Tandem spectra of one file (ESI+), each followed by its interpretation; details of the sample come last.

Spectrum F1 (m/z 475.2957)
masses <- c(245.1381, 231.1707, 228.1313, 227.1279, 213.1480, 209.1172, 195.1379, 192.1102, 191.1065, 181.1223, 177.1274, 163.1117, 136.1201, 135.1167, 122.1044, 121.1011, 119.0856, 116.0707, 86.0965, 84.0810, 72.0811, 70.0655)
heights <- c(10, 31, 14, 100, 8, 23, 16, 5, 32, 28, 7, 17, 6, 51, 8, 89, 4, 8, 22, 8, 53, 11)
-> By mass alone: 135.1167 C10H15+, 116.0707 C5H10NO2+, 86.0965 C5H12N+, 84.0810 C5H10N+, 72.0811 C4H10N+, 70.0655 C4H8N+. Possible markers: 86.0965 (leucine or isoleucine immonium). tR 2.2 min.

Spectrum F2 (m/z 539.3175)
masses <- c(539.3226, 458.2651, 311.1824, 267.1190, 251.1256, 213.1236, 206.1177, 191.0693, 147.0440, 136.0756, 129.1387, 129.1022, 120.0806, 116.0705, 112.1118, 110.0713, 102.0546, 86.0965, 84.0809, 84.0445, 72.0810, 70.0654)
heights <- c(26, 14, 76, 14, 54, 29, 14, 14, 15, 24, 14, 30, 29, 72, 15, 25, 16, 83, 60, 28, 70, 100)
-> By mass alone: 129.1387 C7H17N2+, 120.0806 C8H10N+, 116.0705 C5H10NO2+, 112.1118 C7H14N+, 102.0546 C4H8NO2+, 86.0965 C5H12N+, 84.0809 C5H10N+, 84.0445 C4H6NO+, 72.0810 C4H10N+, 70.0654 C4H8N+. Possible markers: 120.0806 (phenylalanine immonium), 86.0965 (leucine or isoleucine immonium), 84.0809 (lysine or pipecolate immonium). tR 2.2 min.

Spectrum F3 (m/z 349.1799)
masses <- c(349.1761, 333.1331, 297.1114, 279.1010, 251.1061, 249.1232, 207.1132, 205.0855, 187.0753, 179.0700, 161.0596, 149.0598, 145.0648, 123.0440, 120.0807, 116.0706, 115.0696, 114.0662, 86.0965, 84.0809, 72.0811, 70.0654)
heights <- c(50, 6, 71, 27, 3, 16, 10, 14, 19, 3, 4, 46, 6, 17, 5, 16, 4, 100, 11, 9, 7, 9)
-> By mass alone: 120.0807 C8H10N+, 116.0706 C5H10NO2+, 86.0965 C5H12N+, 84.0809 C5H10N+, 72.0811 C4H10N+, 70.0654 C4H8N+. tR 2.2 min.

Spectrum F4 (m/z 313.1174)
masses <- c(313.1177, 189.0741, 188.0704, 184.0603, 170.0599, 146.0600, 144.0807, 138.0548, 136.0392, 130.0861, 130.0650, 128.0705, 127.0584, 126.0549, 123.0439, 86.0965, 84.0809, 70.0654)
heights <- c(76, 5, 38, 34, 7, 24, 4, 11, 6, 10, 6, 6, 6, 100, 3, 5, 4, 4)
annotation <- c("C17H17N2O4+ (precursor)", NA, "C11H10NO2+", "C8H10NO4+", "C11H8NO+", "C9H8NO+", "C10H10N+", "C7H8NO2+", "C7H6NO2+", NA, "C9H8N+", "C6H10NO2+", NA, "C6H8NO2+", NA, NA, "C5H10N+", "C4H8N+")
-> Tentatively Calipyridone C, Cc1cc(O)cc(=O)n1C(Cc1c[nH]c2ccccc12)C(=O)O (C17H16N2O4, [M+H]+). tR 2.2 min.
Structure candidates for C17H16N2O4 [M+H]+, most likely first: Calipyridone C, Cc1cc(O)cc(=O)n1C(Cc1c[nH]c2ccccc12)C(=O)O: 0.51; 2-(2,6-dihydroxyanilino)-3-(1H-indol-3-yl)propanoic acid, O=C(O)C(Cc1c[nH]c2ccccc12)Nc1c(O)cccc1O: 0.03; other: 0.46

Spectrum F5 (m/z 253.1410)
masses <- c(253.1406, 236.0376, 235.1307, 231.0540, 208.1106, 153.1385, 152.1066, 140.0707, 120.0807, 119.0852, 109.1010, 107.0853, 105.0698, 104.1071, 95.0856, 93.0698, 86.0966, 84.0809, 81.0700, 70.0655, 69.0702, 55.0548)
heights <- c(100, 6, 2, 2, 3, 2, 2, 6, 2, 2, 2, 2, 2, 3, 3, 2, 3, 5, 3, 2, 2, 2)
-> Neutral losses: H2O to 235.1307. By mass alone: 120.0807 C8H10N+, 109.1010 C8H13+, 104.1071 C5H14NO+, 95.0856 C7H11+, 86.0966 C5H12N+, 84.0809 C5H10N+, 81.0700 C6H9+, 70.0655 C4H8N+, 69.0702 C5H9+, 55.0548 C4H7+. Possible markers: 120.0807 (phenylalanine immonium), 104.1071 (choline), 86.0966 (leucine or isoleucine immonium). tR 2.2 min.

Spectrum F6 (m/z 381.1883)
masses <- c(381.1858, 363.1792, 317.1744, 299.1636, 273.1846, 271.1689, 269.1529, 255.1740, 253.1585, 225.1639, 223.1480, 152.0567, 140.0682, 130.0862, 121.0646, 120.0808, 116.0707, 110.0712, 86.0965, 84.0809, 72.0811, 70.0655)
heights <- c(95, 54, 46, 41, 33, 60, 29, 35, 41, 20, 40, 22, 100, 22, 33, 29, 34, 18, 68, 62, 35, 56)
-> Neutral losses: H2O to 363.1792. By mass alone: 120.0808 C8H10N+, 116.0707 C5H10NO2+, 86.0965 C5H12N+, 84.0809 C5H10N+, 72.0811 C4H10N+, 70.0655 C4H8N+. Possible markers: 120.0808 (phenylalanine immonium), 86.0965 (leucine or isoleucine immonium), 84.0809 (lysine or pipecolate immonium). tR 2.2 min.

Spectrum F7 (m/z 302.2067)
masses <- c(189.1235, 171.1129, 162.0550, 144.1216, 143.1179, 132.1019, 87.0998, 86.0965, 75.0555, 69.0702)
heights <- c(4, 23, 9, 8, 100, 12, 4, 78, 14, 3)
annotation <- c(NA, "C8H15N2O2+", "C9H8NO2+", NA, "C7H15N2O+", "C6H14NO2+", NA, "C5H12N+", "C2H7N2O+", NA)
-> Tentatively Gly-Leu-Ile, CCC(C)C(NC(=O)C(CC(C)C)NC(=O)CN)C(=O)O or a related isomer (C14H27N3O4, [M+H]+). tR 2.2 min.
Structure candidates for C14H27N3O4 [M+H]+, most likely first: Gly-Ile-Ile, CCC(C)C(NC(=O)C(NC(=O)CN)C(C)CC)C(=O)O: 0.17; Gly-Leu-Ile, CCC(C)C(NC(=O)C(CC(C)C)NC(=O)CN)C(=O)O: 0.05; Gly-Ile-Leu, CCC(C)C(NC(=O)CN)C(=O)NC(CC(C)C)C(=O)O: 0.04; other: 0.74

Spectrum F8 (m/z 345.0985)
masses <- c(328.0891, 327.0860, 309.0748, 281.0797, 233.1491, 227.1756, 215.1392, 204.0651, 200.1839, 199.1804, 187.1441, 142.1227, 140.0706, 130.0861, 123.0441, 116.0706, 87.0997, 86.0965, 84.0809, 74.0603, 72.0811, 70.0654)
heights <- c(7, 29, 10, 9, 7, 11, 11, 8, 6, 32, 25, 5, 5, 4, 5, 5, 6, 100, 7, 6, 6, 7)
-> By mass alone: 116.0706 C5H10NO2+, 86.0965 C5H12N+, 84.0809 C5H10N+, 74.0603 C3H8NO+, 72.0811 C4H10N+, 70.0654 C4H8N+. Possible markers: 86.0965 (leucine or isoleucine immonium). tR 2.2 min.

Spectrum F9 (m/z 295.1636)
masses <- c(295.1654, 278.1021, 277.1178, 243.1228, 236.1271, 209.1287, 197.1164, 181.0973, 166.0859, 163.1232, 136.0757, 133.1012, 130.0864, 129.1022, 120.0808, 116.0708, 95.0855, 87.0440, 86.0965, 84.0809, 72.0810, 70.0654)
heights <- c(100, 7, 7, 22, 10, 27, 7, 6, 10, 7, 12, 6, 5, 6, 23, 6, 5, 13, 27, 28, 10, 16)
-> Ranked ion formulas (unconfirmed): C15H23N2O4+ (85% of fragment height). By mass alone: 120.0808 C8H10N+, 116.0708 C5H10NO2+, 95.0855 C7H11+, 87.0440 C4H7O2+, 86.0965 C5H12N+, 84.0809 C5H10N+, 72.0810 C4H10N+, 70.0654 C4H8N+. Possible markers: 120.0808 (phenylalanine immonium), 86.0965 (leucine or isoleucine immonium), 84.0809 (lysine or pipecolate immonium). tR 2.1 min.

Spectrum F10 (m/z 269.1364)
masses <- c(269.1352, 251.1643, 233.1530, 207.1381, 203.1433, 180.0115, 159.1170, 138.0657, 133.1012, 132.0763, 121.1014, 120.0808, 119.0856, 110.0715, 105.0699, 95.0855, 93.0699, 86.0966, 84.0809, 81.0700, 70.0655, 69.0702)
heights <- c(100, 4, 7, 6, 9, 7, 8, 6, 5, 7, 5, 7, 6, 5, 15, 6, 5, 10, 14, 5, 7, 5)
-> By mass alone: 159.1170 C12H15+, 138.0657 C6H8N3O+, 120.0808 C8H10N+, 119.0856 C9H11+, 105.0699 C8H9+, 95.0855 C7H11+, 93.0699 C7H9+, 86.0966 C5H12N+, 84.0809 C5H10N+, 81.0700 C6H9+, 70.0655 C4H8N+, 69.0702 C5H9+. Possible markers: 120.0808 (phenylalanine immonium), 86.0966 (leucine or isoleucine immonium), 84.0809 (lysine or pipecolate immonium). tR 2.1 min.

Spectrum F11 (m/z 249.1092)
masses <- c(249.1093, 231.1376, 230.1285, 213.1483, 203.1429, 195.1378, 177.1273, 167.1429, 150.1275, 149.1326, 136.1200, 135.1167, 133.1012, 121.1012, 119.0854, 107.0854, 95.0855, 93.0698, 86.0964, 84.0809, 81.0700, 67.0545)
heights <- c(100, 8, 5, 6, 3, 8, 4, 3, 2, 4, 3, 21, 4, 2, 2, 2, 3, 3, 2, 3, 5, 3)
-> By mass alone: 149.1326 C11H17+, 135.1167 C10H15+, 119.0854 C9H11+, 107.0854 C8H11+, 95.0855 C7H11+, 93.0698 C7H9+, 86.0964 C5H12N+, 84.0809 C5H10N+, 81.0700 C6H9+, 67.0545 C5H7+. tR 2.3 min.

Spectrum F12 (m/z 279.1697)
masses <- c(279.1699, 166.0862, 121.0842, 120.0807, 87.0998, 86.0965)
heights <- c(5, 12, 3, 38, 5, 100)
annotation <- c("C15H23N2O3+ (precursor)", "C9H12NO2+", NA, "C8H10N+", NA, "C5H12N+")
-> Tentatively H-Leu-Phe-OH, CC(C)CC(N)C(=O)NC(Cc1ccccc1)C(=O)O or a related isomer (C15H22N2O3, [M+H]+). Class: Carboxylic acids and derivatives. tR 2.2 min.
Structure candidates for C15H22N2O3 [M+H]+, most likely first: H-Leu-Phe-OH, CC(C)CC(N)C(=O)NC(Cc1ccccc1)C(=O)O: 0.53; H-Ile-Phe, CCC(C)C(N)C(=O)NC(Cc1ccccc1)C(=O)O: 0.06; other: 0.41

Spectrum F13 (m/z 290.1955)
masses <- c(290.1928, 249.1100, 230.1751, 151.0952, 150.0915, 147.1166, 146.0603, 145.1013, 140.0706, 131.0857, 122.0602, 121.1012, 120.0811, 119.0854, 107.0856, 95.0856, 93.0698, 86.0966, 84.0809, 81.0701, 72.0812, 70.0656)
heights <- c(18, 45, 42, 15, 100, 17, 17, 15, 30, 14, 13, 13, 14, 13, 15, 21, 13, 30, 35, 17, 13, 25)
annotation <- c("C14H28NO5+ (precursor)", NA, "C12H24NO3+ (C2H4O2 lost)", NA, "C9H12NO+", "C11H15+", "C9H8NO+", "C11H13+", "C7H10NO2+", "C10H11+", "C7H8NO+", NA, "C8H10N+", "C9H11+", "C8H11+", "C7H11+", "C7H9+", "C5H12N+", "C5H10N+", "C6H9+", "C4H10N+", "C4H8N+")
-> Best ion formula, uncertain: C14H28NO5+. This ion alone may not settle the call. tR 2.2 min.

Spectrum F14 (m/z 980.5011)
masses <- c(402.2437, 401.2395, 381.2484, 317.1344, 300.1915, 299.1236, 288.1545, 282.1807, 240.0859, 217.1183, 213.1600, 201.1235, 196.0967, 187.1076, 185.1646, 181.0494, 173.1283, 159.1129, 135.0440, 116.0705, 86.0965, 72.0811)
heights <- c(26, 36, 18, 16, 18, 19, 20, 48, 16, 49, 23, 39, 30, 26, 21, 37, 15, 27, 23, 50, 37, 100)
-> By mass alone: 116.0705 C5H10NO2+, 86.0965 C5H12N+, 72.0811 C4H10N+. Possible markers: 86.0965 (leucine or isoleucine immonium). tR 2.1 min.

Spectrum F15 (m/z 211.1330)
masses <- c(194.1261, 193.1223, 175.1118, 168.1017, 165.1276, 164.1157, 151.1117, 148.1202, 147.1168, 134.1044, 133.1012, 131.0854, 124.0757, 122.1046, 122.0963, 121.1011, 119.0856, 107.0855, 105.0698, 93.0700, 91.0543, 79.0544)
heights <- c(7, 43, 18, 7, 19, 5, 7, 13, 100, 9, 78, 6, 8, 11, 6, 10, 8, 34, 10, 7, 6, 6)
annotation <- c(NA, "C12H17O2+ (H2O lost)", "C12H15O+ (2 H2O lost)", NA, "C11H17O+ (CH2O2 lost)", NA, "C10H15O+ (C2H4O2 lost)", NA, "C11H15+ (CH2O2 + H2O lost)", NA, NA, "C10H11+ (C2H8O3 lost)", NA, NA, NA, NA, "C9H11+ (C3H8O3 lost)", "C8H11+", "C8H9+", "C7H9+", "C7H7+", "C6H7+")
-> Tentatively the lipid FA 12:3;O (C12H18O3, [M+H]+). tR 2.2 min.

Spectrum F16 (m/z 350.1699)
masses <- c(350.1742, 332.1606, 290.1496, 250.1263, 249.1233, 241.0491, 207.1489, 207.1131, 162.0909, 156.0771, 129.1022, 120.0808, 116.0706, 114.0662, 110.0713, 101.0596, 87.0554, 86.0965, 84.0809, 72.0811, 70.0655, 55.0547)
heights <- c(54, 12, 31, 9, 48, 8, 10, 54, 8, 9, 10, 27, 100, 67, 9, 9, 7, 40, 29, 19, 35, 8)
annotation <- c("C17H24N3O5+ (precursor)", "C17H22N3O4+ (H2O lost)", "C15H20N3O3+ (C2H4O2 lost)", NA, "C13H17N2O3+", NA, "C12H19N2O+", "C11H15N2O2+", "C10H12NO+", "C6H10N3O2+", "C6H13N2O+", "C8H10N+", "C5H10NO2+", "C4H8N3O+", "C5H8N3+", "C5H9O2+", "C3H7N2O+", "C5H12N+", "C5H10N+", "C4H10N+", "C4H8N+", "C4H7+")
-> Likely formula C17H23N3O5 ([M+H]+, ion C17H24N3O5+). tR 2.1 min.
Structure candidates for C17H23N3O5 [M+H]+, most likely first: Ser-Phe-Pro, NC(CO)C(=O)NC(Cc1ccccc1)C(=O)N1CCCC1C(=O)O: 0.37; Ala-Tyr-Pro, CC(N)C(=O)NC(Cc1ccc(O)cc1)C(=O)N1CCCC1C(=O)O: 0.08; Phe-Ser-Pro, NC(Cc1ccccc1)C(=O)NC(CO)C(=O)N1CCCC1C(=O)O: 0.06; Tyr-Ala-Pro, CC(NC(=O)C(N)Cc1ccc(O)cc1)C(=O)N1CCCC1C(=O)O: 0.05; other: 0.44

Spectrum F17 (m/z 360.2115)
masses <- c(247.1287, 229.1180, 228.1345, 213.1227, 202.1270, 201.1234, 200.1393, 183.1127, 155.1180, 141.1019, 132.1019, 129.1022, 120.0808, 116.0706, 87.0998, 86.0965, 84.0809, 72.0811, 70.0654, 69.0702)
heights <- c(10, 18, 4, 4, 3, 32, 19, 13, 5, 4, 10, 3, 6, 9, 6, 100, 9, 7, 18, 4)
annotation <- c("C10H19N2O5+", "C10H17N2O4+", "C10H18N3O3+", NA, NA, "C9H17N2O3+", "C9H18N3O2+", "C9H15N2O2+", "C8H15N2O+", NA, "C6H14NO2+", NA, "C8H10N+", "C5H10NO2+", NA, "C5H12N+", "C5H10N+", "C4H10N+", "C4H8N+", NA)
-> Tentatively Leu-Asp-Ile, CCC(C)C(NC(=O)C(CC(=O)O)NC(=O)C(N)CC(C)C)C(=O)O or a related isomer (C16H29N3O6, [M+H]+). tR 2.2 min.
Structure candidates for C16H29N3O6 [M+H]+, most likely first: Ile-Asp-Ile, CCC(C)C(N)C(=O)NC(CC(=O)O)C(=O)NC(C(=O)O)C(C)CC: 0.13; Leu-Asp-Ile, CCC(C)C(NC(=O)C(CC(=O)O)NC(=O)C(N)CC(C)C)C(=O)O: 0.08; Ile-Asp-Leu, CCC(C)C(N)C(=O)NC(CC(=O)O)C(=O)NC(CC(C)C)C(=O)O: 0.06; Leu-Asp-Leu, CC(C)CC(N)C(=O)NC(CC(=O)O)C(=O)NC(CC(C)C)C(=O)O: 0.06; other: 0.67

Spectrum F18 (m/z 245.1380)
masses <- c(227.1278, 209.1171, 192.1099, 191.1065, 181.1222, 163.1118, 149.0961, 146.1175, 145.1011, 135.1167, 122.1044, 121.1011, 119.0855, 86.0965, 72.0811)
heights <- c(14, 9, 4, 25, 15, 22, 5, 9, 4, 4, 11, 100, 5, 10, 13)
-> Neutral losses: H2O to 227.1278, 3 H2O to 191.1065, CH2O2 + H2O to 181.1222. By mass alone: 86.0965 C5H12N+, 72.0811 C4H10N+. tR 2.2 min.

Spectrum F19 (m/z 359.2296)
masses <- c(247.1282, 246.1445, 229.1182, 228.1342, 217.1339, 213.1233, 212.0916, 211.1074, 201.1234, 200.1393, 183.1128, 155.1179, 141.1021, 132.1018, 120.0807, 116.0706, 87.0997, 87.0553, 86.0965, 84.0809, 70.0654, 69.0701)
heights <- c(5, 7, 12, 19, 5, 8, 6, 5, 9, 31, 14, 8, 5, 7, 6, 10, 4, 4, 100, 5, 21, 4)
annotation <- c("C10H19N2O5+", "C10H20N3O4+", "C10H17N2O4+", "C10H18N3O3+", "C13H17N2O+", "C10H17N2O3+", "C10H14NO4+", "C10H15N2O3+", "C9H17N2O3+", "C9H18N3O2+", "C9H15N2O2+", "C8H15N2O+", "C7H13N2O+", "C6H14NO2+", "C8H10N+", "C5H10NO2+", NA, "C3H7N2O+", "C5H12N+", "C5H10N+", "C4H8N+", "C5H9+")
-> Tentatively Leu-Asn-Ile, CCC(C)C(NC(=O)C(CC(N)=O)NC(=O)C(N)CC(C)C)C(=O)O or a related isomer (C16H30N4O5, [M+H]+). tR 2.2 min.
Structure candidates for C16H30N4O5 [M+H]+, most likely first: Leu-Asn-Ile, CCC(C)C(NC(=O)C(CC(N)=O)NC(=O)C(N)CC(C)C)C(=O)O: 0.17; Ile-Asn-Ile, CCC(C)C(N)C(=O)NC(CC(N)=O)C(=O)NC(C(=O)O)C(C)CC: 0.12; Ile-Asn-Leu, CCC(C)C(N)C(=O)NC(CC(N)=O)C(=O)NC(CC(C)C)C(=O)O: 0.07; Leu-Asn-Leu, CC(C)CC(N)C(=O)NC(CC(N)=O)C(=O)NC(CC(C)C)C(=O)O: 0.06; other: 0.58

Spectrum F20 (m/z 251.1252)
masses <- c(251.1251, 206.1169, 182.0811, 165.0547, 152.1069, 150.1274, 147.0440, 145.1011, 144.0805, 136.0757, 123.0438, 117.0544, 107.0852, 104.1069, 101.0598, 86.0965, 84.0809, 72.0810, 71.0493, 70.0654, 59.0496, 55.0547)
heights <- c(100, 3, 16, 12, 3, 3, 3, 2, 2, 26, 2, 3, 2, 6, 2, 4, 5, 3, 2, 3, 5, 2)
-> By mass alone: 144.0805 C10H10N+, 117.0544 C5H9O3+, 107.0852 C8H11+, 104.1069 C5H14NO+, 86.0965 C5H12N+, 84.0809 C5H10N+, 72.0810 C4H10N+, 70.0654 C4H8N+, 59.0496 C3H7O+, 55.0547 C4H7+. Possible markers: 104.1069 (choline), 86.0965 (leucine or isoleucine immonium), 84.0809 (lysine or pipecolate immonium). tR 2.2 min.

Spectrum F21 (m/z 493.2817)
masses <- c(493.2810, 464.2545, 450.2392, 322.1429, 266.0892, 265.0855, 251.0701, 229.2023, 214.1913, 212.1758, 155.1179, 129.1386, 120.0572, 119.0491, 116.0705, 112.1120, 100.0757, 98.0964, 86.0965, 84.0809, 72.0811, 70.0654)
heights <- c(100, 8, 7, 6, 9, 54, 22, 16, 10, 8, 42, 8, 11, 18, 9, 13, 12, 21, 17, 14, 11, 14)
annotation <- c("C28H37N4O4+ (precursor)", "C27H34N3O4+ (CH3N lost)", "C26H32N3O4+ (C2H5N lost)", "C20H20NO3+", NA, "C17H13O3+", "C16H11O3+", "C11H25N4O+", "C11H24N3O+", "C11H22N3O+", "C8H15N2O+", "C7H17N2+", "C8H8O+•", "C8H7O+", "C5H10NO2+", "C7H14N+", "C5H10NO+", "C6H12N+", "C5H12N+", "C5H10N+", "C4H10N+", "C4H8N+")
-> Tentatively O=C1C2c3cc(ccc3OC2c2ccc(O)cc2)C2CC(O)=NCCCN1CCCCNCCCN2 or a related isomer (C28H36N4O4, [M+H]+). tR 2.2 min.
Structure candidates for C28H36N4O4 [M+H]+, most likely first: O=C1C2c3cc(ccc3OC2c2ccc(O)cc2)C2CC(O)=NCCCN1CCCCNCCCN2: 0.35; O=C1CC2NCCCNCCCCN(CCCN1)C(=O)C=Cc1ccc(O)c(c1)Oc1ccc2cc1: 0.12; O=C1CC2NCCCNCCCCN(CCCN1)C(=O)C1c3c(cccc32)OC1c1ccc(O)cc1: 0.11; O=C1CC2NCCCCNCCCN(CCCN1)C(=O)C1c3cc2ccc3OC1c1ccc(O)cc1: 0.06; other: 0.36

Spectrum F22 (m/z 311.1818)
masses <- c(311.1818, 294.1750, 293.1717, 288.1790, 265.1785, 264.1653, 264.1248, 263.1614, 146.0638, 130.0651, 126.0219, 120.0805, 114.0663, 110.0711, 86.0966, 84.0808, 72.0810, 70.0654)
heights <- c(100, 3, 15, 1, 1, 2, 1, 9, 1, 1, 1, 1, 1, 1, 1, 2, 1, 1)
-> Ranked ion formulas (unconfirmed): C12H27N2O7+ (60% of fragment height). Neutral losses: H2O to 293.1717. By mass alone: 86.0966 C5H12N+, 84.0808 C5H10N+, 70.0654 C4H8N+. tR 2.1 min.

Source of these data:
Sample origin: Mus musculus
MS platform: Q Exactive
Preparation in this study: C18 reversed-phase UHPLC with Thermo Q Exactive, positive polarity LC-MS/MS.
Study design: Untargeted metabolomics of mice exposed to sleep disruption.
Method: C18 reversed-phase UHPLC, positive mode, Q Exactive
Treatment: sleep disruption (group not specified)
Strain: C57BL/6N
Title: ONR MouseStudy
